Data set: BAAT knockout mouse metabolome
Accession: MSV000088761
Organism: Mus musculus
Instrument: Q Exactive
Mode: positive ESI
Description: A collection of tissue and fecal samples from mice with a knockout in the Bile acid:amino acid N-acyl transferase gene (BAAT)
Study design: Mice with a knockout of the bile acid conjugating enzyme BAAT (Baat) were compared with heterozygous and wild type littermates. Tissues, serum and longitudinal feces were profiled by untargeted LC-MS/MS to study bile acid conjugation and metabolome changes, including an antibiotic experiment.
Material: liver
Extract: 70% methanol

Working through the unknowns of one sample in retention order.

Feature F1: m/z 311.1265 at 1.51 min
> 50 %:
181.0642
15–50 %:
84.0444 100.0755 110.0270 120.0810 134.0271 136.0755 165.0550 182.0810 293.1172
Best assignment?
Tentative formulas, best first: C11H23N2O6S+ (81% of fragment height). The first would be C11H22N2O6S as [M+H]+. Under C11H23N2O6S+: main product ions: 293.1172 C11H21N2O5S+, 182.0810 C9H12NO3+, 181.0642 C5H13N2O3S+, 165.0550 C9H9O3+, 136.0755 C8H10NO+, 134.0271 C4H8NO2S+, 110.0270 C2H8NO2S+, 100.0755 C5H10NO+, 84.0444 C4H6NO+.

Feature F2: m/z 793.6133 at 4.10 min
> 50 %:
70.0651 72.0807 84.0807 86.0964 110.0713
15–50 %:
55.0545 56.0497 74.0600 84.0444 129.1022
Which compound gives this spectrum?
Low-mass fragments fit 110.0713 C5H8N3+, 86.0964 C5H12N+, 84.0807 C5H10N+, 84.0444 C4H6NO+, 74.0600 C3H8NO+, 72.0807 C4H10N+, 70.0651 C4H8N+, 56.0497 C3H6N+, 55.0545 C4H7+. Commonly read as 110.0713 (histidine immonium), 86.0964 (leucine or isoleucine immonium), 84.0807 (lysine or pipecolate immonium), though other structures fit.

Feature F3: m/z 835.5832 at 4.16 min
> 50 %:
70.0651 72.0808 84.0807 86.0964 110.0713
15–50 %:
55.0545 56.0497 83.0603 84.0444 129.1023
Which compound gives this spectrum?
Low-mass fragments fit 110.0713 C5H8N3+, 86.0964 C5H12N+, 84.0807 C5H10N+, 84.0444 C4H6NO+, 83.0603 C4H7N2+, 72.0808 C4H10N+, 70.0651 C4H8N+, 56.0497 C3H6N+, 55.0545 C4H7+. Commonly read as 110.0713 (histidine immonium), 86.0964 (leucine or isoleucine immonium), 84.0807 (lysine or pipecolate immonium), though other structures fit.

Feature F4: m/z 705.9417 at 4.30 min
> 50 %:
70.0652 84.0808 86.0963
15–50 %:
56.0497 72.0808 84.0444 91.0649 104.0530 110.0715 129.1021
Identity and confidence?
Low-mass fragments fit 110.0715 C5H8N3+, 86.0963 C5H12N+, 84.0808 C5H10N+, 84.0444 C4H6NO+, 72.0808 C4H10N+, 70.0652 C4H8N+, 56.0497 C3H6N+. Commonly read as 110.0715 (histidine immonium), 86.0963 (leucine or isoleucine immonium), 84.0808 (lysine or pipecolate immonium), though other structures fit.

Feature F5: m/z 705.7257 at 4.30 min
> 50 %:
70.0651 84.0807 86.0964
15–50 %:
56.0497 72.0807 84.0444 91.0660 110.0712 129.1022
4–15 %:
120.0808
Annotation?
Low-mass fragments fit 110.0712 C5H8N3+, 86.0964 C5H12N+, 84.0807 C5H10N+, 84.0444 C4H6NO+, 72.0807 C4H10N+, 70.0651 C4H8N+, 56.0497 C3H6N+. Commonly read as 110.0712 (histidine immonium), 86.0964 (leucine or isoleucine immonium), 84.0807 (lysine or pipecolate immonium), though other structures fit.

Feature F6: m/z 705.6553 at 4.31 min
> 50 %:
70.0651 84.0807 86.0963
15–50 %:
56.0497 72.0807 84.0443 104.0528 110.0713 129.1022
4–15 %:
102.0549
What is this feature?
Low-mass fragments fit 110.0713 C5H8N3+, 102.0549 C4H8NO2+, 86.0963 C5H12N+, 84.0807 C5H10N+, 84.0443 C4H6NO+, 72.0807 C4H10N+, 70.0651 C4H8N+, 56.0497 C3H6N+. Commonly read as 110.0713 (histidine immonium), 86.0963 (leucine or isoleucine immonium), 84.0807 (lysine or pipecolate immonium), though other structures fit.

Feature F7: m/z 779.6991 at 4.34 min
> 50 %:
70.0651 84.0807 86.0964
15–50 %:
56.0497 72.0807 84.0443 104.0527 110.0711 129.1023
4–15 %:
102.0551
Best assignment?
Low-mass fragments fit 110.0711 C5H8N3+, 102.0551 C4H8NO2+, 86.0964 C5H12N+, 84.0807 C5H10N+, 84.0443 C4H6NO+, 72.0807 C4H10N+, 70.0651 C4H8N+, 56.0497 C3H6N+. Commonly read as 110.0711 (histidine immonium), 86.0964 (leucine or isoleucine immonium), 84.0807 (lysine or pipecolate immonium), though other structures fit.

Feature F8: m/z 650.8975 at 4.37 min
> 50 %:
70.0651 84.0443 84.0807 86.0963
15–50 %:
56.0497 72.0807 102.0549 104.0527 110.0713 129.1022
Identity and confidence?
Low-mass fragments fit 110.0713 C5H8N3+, 102.0549 C4H8NO2+, 86.0963 C5H12N+, 84.0807 C5H10N+, 84.0443 C4H6NO+, 72.0807 C4H10N+, 70.0651 C4H8N+, 56.0497 C3H6N+. Commonly read as 110.0713 (histidine immonium), 86.0963 (leucine or isoleucine immonium), 84.0807 (lysine or pipecolate immonium), though other structures fit.

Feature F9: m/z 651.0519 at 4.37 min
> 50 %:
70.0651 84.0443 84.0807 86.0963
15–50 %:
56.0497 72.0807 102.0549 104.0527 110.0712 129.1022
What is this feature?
Low-mass fragments fit 110.0712 C5H8N3+, 102.0549 C4H8NO2+, 86.0963 C5H12N+, 84.0807 C5H10N+, 84.0443 C4H6NO+, 72.0807 C4H10N+, 70.0651 C4H8N+, 56.0497 C3H6N+. Commonly read as 110.0712 (histidine immonium), 86.0963 (leucine or isoleucine immonium), 84.0807 (lysine or pipecolate immonium), though other structures fit.

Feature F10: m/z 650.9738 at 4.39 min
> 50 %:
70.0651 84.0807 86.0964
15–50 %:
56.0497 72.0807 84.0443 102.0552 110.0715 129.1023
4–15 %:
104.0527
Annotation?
Low-mass fragments fit 110.0715 C5H8N3+, 102.0552 C4H8NO2+, 86.0964 C5H12N+, 84.0807 C5H10N+, 84.0443 C4H6NO+, 72.0807 C4H10N+, 70.0651 C4H8N+, 56.0497 C3H6N+. Commonly read as 110.0715 (histidine immonium), 86.0964 (leucine or isoleucine immonium), 84.0807 (lysine or pipecolate immonium), though other structures fit.

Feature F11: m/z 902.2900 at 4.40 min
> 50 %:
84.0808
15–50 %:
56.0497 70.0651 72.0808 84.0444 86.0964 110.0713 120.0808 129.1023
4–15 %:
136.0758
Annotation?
Low-mass fragments fit 136.0758 C8H10NO+, 110.0713 C5H8N3+, 86.0964 C5H12N+, 84.0808 C5H10N+, 84.0444 C4H6NO+, 72.0808 C4H10N+, 70.0651 C4H8N+, 56.0497 C3H6N+. Commonly read as 110.0713 (histidine immonium), 86.0964 (leucine or isoleucine immonium), 84.0808 (lysine or pipecolate immonium), though other structures fit.

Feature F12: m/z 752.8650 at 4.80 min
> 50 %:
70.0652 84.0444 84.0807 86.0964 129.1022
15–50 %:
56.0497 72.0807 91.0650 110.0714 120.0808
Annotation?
Low-mass fragments fit 110.0714 C5H8N3+, 86.0964 C5H12N+, 84.0807 C5H10N+, 84.0444 C4H6NO+, 72.0807 C4H10N+, 70.0652 C4H8N+, 56.0497 C3H6N+. Commonly read as 110.0714 (histidine immonium), 86.0964 (leucine or isoleucine immonium), 84.0807 (lysine or pipecolate immonium), though other structures fit. Tentative formulas, best first: C18H14BrN2O22S2+ (86% of fragment height).

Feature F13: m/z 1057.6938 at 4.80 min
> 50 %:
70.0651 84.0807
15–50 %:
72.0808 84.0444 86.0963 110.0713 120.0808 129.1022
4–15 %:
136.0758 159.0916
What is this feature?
Low-mass fragments fit 159.0916 C10H11N2+, 136.0758 C8H10NO+, 110.0713 C5H8N3+, 86.0963 C5H12N+, 84.0807 C5H10N+, 84.0444 C4H6NO+, 72.0808 C4H10N+, 70.0651 C4H8N+. Commonly read as 110.0713 (histidine immonium), 86.0963 (leucine or isoleucine immonium), 84.0807 (lysine or pipecolate immonium), though other structures fit.

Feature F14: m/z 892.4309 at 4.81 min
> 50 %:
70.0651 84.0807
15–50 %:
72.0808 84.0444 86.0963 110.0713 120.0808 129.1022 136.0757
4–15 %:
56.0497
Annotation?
Low-mass fragments fit 136.0757 C8H10NO+, 110.0713 C5H8N3+, 86.0963 C5H12N+, 84.0807 C5H10N+, 84.0444 C4H6NO+, 72.0808 C4H10N+, 70.0651 C4H8N+, 56.0497 C3H6N+. Commonly read as 136.0757 (tyrosine immonium), 110.0713 (histidine immonium), 86.0963 (leucine or isoleucine immonium), though other structures fit.

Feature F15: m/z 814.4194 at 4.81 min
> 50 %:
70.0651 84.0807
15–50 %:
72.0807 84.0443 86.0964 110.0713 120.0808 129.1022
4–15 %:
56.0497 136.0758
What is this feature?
Low-mass fragments fit 136.0758 C8H10NO+, 110.0713 C5H8N3+, 86.0964 C5H12N+, 84.0807 C5H10N+, 84.0443 C4H6NO+, 72.0807 C4H10N+, 70.0651 C4H8N+, 56.0497 C3H6N+. Commonly read as 110.0713 (histidine immonium), 86.0964 (leucine or isoleucine immonium), 84.0807 (lysine or pipecolate immonium), though other structures fit.

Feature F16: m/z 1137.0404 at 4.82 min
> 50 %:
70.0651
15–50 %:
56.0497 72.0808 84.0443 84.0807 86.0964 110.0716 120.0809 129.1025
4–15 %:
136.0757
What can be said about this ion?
Low-mass fragments fit 136.0757 C8H10NO+, 110.0716 C5H8N3+, 86.0964 C5H12N+, 84.0807 C5H10N+, 84.0443 C4H6NO+, 72.0808 C4H10N+, 70.0651 C4H8N+, 56.0497 C3H6N+. Commonly read as 110.0716 (histidine immonium), 86.0964 (leucine or isoleucine immonium), 84.0807 (lysine or pipecolate immonium), though other structures fit.

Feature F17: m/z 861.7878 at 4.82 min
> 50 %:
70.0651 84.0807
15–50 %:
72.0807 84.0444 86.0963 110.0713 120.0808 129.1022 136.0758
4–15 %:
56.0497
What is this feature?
Low-mass fragments fit 136.0758 C8H10NO+, 110.0713 C5H8N3+, 86.0963 C5H12N+, 84.0807 C5H10N+, 84.0444 C4H6NO+, 72.0807 C4H10N+, 70.0651 C4H8N+, 56.0497 C3H6N+. Commonly read as 136.0758 (tyrosine immonium), 110.0713 (histidine immonium), 86.0963 (leucine or isoleucine immonium), though other structures fit.

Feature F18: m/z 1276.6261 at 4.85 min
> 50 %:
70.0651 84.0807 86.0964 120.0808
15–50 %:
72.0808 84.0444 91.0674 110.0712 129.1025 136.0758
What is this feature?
Low-mass fragments fit 136.0758 C8H10NO+, 110.0712 C5H8N3+, 86.0964 C5H12N+, 84.0807 C5H10N+, 84.0444 C4H6NO+, 72.0808 C4H10N+, 70.0651 C4H8N+. Commonly read as 136.0758 (tyrosine immonium), 110.0712 (histidine immonium), 86.0964 (leucine or isoleucine immonium), though other structures fit.

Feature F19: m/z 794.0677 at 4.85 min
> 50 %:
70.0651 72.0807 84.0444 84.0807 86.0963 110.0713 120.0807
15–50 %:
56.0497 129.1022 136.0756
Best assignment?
Low-mass fragments fit 136.0756 C8H10NO+, 110.0713 C5H8N3+, 86.0963 C5H12N+, 84.0807 C5H10N+, 84.0444 C4H6NO+, 72.0807 C4H10N+, 70.0651 C4H8N+, 56.0497 C3H6N+. Commonly read as 136.0756 (tyrosine immonium), 110.0713 (histidine immonium), 86.0963 (leucine or isoleucine immonium), though other structures fit.

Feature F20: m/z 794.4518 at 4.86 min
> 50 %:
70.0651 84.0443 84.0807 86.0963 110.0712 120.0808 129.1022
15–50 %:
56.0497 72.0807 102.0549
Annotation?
Low-mass fragments fit 110.0712 C5H8N3+, 102.0549 C4H8NO2+, 86.0963 C5H12N+, 84.0807 C5H10N+, 84.0443 C4H6NO+, 72.0807 C4H10N+, 70.0651 C4H8N+, 56.0497 C3H6N+. Commonly read as 110.0712 (histidine immonium), 86.0963 (leucine or isoleucine immonium), 84.0807 (lysine or pipecolate immonium), though other structures fit.

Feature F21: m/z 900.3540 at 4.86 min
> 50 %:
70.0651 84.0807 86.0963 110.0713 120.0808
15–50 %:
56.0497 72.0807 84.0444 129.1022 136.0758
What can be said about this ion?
Low-mass fragments fit 136.0758 C8H10NO+, 110.0713 C5H8N3+, 86.0963 C5H12N+, 84.0807 C5H10N+, 84.0444 C4H6NO+, 72.0807 C4H10N+, 70.0651 C4H8N+, 56.0497 C3H6N+. Commonly read as 136.0758 (tyrosine immonium), 110.0713 (histidine immonium), 86.0963 (leucine or isoleucine immonium), though other structures fit.

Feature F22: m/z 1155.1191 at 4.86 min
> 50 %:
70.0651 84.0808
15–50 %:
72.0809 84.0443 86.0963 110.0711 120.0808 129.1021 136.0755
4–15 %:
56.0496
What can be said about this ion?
Low-mass fragments fit 136.0755 C8H10NO+, 110.0711 C5H8N3+, 86.0963 C5H12N+, 84.0808 C5H10N+, 84.0443 C4H6NO+, 72.0809 C4H10N+, 70.0651 C4H8N+, 56.0496 C3H6N+. Commonly read as 136.0755 (tyrosine immonium), 110.0711 (histidine immonium), 86.0963 (leucine or isoleucine immonium), though other structures fit.

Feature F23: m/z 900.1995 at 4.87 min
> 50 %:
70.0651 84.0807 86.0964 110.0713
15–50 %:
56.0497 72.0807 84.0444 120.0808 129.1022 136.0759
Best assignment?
Low-mass fragments fit 136.0759 C8H10NO+, 110.0713 C5H8N3+, 86.0964 C5H12N+, 84.0807 C5H10N+, 84.0444 C4H6NO+, 72.0807 C4H10N+, 70.0651 C4H8N+, 56.0497 C3H6N+. Commonly read as 136.0759 (tyrosine immonium), 110.0713 (histidine immonium), 86.0964 (leucine or isoleucine immonium), though other structures fit.

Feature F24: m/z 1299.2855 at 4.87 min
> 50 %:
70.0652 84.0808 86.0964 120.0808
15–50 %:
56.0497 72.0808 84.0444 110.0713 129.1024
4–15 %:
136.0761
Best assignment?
Low-mass fragments fit 136.0761 C8H10NO+, 110.0713 C5H8N3+, 86.0964 C5H12N+, 84.0808 C5H10N+, 84.0444 C4H6NO+, 72.0808 C4H10N+, 70.0652 C4H8N+, 56.0497 C3H6N+. Commonly read as 110.0713 (histidine immonium), 86.0964 (leucine or isoleucine immonium), 84.0808 (lysine or pipecolate immonium), though other structures fit.

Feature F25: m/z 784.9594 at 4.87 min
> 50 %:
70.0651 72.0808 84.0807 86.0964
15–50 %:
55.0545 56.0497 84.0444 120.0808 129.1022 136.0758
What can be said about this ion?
Low-mass fragments fit 136.0758 C8H10NO+, 86.0964 C5H12N+, 84.0807 C5H10N+, 84.0444 C4H6NO+, 72.0808 C4H10N+, 70.0651 C4H8N+, 56.0497 C3H6N+, 55.0545 C4H7+. Commonly read as 136.0758 (tyrosine immonium), 86.0964 (leucine or isoleucine immonium), 84.0807 (lysine or pipecolate immonium), though other structures fit.

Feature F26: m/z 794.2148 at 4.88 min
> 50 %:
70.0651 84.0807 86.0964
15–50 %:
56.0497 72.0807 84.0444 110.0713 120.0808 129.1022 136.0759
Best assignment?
Low-mass fragments fit 136.0759 C8H10NO+, 110.0713 C5H8N3+, 86.0964 C5H12N+, 84.0807 C5H10N+, 84.0444 C4H6NO+, 72.0807 C4H10N+, 70.0651 C4H8N+, 56.0497 C3H6N+. Commonly read as 136.0759 (tyrosine immonium), 110.0713 (histidine immonium), 86.0964 (leucine or isoleucine immonium), though other structures fit.

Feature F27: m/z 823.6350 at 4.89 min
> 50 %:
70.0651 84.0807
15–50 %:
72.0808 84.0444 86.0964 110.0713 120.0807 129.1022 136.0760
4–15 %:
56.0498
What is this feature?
Low-mass fragments fit 136.0760 C8H10NO+, 110.0713 C5H8N3+, 86.0964 C5H12N+, 84.0807 C5H10N+, 84.0444 C4H6NO+, 72.0808 C4H10N+, 70.0651 C4H8N+, 56.0498 C3H6N+. Commonly read as 136.0760 (tyrosine immonium), 110.0713 (histidine immonium), 86.0964 (leucine or isoleucine immonium), though other structures fit.

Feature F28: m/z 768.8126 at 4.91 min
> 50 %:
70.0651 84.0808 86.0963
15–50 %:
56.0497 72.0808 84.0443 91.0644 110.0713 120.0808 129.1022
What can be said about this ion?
Low-mass fragments fit 110.0713 C5H8N3+, 86.0963 C5H12N+, 84.0808 C5H10N+, 84.0443 C4H6NO+, 72.0808 C4H10N+, 70.0651 C4H8N+, 56.0497 C3H6N+. Commonly read as 110.0713 (histidine immonium), 86.0963 (leucine or isoleucine immonium), 84.0808 (lysine or pipecolate immonium), though other structures fit.

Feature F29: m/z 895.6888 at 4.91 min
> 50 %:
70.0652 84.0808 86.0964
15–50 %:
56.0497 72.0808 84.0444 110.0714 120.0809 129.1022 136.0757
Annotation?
Low-mass fragments fit 136.0757 C8H10NO+, 110.0714 C5H8N3+, 86.0964 C5H12N+, 84.0808 C5H10N+, 84.0444 C4H6NO+, 72.0808 C4H10N+, 70.0652 C4H8N+, 56.0497 C3H6N+. Commonly read as 136.0757 (tyrosine immonium), 110.0714 (histidine immonium), 86.0964 (leucine or isoleucine immonium), though other structures fit.

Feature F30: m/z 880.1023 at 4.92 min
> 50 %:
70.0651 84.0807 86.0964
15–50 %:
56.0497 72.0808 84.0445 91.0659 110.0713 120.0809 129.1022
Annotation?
Low-mass fragments fit 110.0713 C5H8N3+, 86.0964 C5H12N+, 84.0807 C5H10N+, 84.0445 C4H6NO+, 72.0808 C4H10N+, 70.0651 C4H8N+, 56.0497 C3H6N+. Commonly read as 110.0713 (histidine immonium), 86.0964 (leucine or isoleucine immonium), 84.0807 (lysine or pipecolate immonium), though other structures fit.

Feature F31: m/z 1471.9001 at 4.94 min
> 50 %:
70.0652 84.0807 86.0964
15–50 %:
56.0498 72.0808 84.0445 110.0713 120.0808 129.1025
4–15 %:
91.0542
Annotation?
Low-mass fragments fit 110.0713 C5H8N3+, 91.0542 C7H7+, 86.0964 C5H12N+, 84.0807 C5H10N+, 84.0445 C4H6NO+, 72.0808 C4H10N+, 70.0652 C4H8N+, 56.0498 C3H6N+. Commonly read as 110.0713 (histidine immonium), 86.0964 (leucine or isoleucine immonium), 84.0807 (lysine or pipecolate immonium), though other structures fit.

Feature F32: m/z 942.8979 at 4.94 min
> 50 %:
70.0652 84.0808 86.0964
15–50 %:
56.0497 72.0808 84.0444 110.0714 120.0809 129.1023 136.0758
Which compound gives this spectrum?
Low-mass fragments fit 136.0758 C8H10NO+, 110.0714 C5H8N3+, 86.0964 C5H12N+, 84.0808 C5H10N+, 84.0444 C4H6NO+, 72.0808 C4H10N+, 70.0652 C4H8N+, 56.0497 C3H6N+. Commonly read as 136.0758 (tyrosine immonium), 110.0714 (histidine immonium), 86.0964 (leucine or isoleucine immonium), though other structures fit.

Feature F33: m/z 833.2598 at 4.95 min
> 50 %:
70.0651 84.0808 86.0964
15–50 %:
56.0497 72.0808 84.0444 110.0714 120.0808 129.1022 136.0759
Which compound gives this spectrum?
Low-mass fragments fit 136.0759 C8H10NO+, 110.0714 C5H8N3+, 86.0964 C5H12N+, 84.0808 C5H10N+, 84.0444 C4H6NO+, 72.0808 C4H10N+, 70.0651 C4H8N+, 56.0497 C3H6N+. Commonly read as 136.0759 (tyrosine immonium), 110.0714 (histidine immonium), 86.0964 (leucine or isoleucine immonium), though other structures fit.

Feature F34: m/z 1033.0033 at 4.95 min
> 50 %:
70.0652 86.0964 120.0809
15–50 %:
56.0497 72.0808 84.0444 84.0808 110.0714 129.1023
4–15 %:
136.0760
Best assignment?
Low-mass fragments fit 136.0760 C8H10NO+, 110.0714 C5H8N3+, 86.0964 C5H12N+, 84.0808 C5H10N+, 84.0444 C4H6NO+, 72.0808 C4H10N+, 70.0652 C4H8N+, 56.0497 C3H6N+. Commonly read as 110.0714 (histidine immonium), 86.0964 (leucine or isoleucine immonium), 84.0808 (lysine or pipecolate immonium), though other structures fit.
